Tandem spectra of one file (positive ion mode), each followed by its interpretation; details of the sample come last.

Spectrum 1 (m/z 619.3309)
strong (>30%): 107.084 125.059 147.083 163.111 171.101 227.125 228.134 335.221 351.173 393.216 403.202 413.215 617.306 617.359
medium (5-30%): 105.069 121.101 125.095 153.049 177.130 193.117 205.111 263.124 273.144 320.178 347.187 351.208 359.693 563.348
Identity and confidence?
Low-mass fragments fit 121.101 C9H13+, 105.069 C8H9+. RT 4.7 min.

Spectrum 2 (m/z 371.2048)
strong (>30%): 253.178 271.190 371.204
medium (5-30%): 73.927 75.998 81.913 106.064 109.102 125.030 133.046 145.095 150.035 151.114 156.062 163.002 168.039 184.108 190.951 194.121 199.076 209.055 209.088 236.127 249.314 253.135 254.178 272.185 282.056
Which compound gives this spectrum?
Low-mass fragments fit 168.039 C6H6N3O3+, 106.064 C7H8N+. RT 4.8 min.

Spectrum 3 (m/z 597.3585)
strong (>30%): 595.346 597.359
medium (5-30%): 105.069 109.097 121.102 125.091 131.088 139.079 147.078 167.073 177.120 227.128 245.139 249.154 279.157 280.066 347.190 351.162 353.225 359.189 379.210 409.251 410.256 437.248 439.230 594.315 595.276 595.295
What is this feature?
Low-mass fragments fit 121.102 C9H13+, 105.069 C8H9+. RT 4.8 min.

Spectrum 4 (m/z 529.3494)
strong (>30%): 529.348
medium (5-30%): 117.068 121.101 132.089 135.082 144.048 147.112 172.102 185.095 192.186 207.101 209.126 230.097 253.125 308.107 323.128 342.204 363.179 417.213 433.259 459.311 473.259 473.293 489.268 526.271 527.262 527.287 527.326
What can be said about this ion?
Ion formula probably C30H50NaO6+. This scan alone may not settle the call. RT 4.6 min.

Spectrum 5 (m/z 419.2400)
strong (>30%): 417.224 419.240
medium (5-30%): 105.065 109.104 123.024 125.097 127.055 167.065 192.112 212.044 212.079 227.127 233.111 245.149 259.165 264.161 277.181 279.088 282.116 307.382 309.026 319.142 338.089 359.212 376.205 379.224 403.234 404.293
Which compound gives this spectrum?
Low-mass fragments fit 127.055 C10H7+, 105.065 C3H9N2O2+. RT 4.7 min.

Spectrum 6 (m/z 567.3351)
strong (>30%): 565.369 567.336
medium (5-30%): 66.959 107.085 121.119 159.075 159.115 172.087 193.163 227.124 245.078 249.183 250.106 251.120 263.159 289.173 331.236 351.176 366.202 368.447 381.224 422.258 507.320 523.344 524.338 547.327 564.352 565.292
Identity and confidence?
Precursor loses HF to 547.327, CO2 to 523.344. RT 4.8 min.

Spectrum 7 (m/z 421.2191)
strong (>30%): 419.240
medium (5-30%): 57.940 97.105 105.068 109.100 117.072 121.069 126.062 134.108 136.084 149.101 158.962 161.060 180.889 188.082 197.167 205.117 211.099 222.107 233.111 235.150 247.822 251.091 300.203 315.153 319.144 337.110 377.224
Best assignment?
Low-mass fragments fit 109.100 C8H13+. RT 4.6 min.

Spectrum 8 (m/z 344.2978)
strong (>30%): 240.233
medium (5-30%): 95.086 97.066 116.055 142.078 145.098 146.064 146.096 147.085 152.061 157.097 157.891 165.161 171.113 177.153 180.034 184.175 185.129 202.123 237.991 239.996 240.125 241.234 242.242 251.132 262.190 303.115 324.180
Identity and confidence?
Ion formula probably C19H39N2O3+. What was isolated is the M+1 isotope of that ion. Estimated probability 0.60. RT 4.6 min.

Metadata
Study organism: Homo sapiens
Acquired on: maXis
Preparation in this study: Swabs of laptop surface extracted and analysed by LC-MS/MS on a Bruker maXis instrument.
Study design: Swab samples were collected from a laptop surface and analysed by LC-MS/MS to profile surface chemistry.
Setting: laptop surface
Material: laptop surface swab
Project: laptop v3
Keywords: Laptop
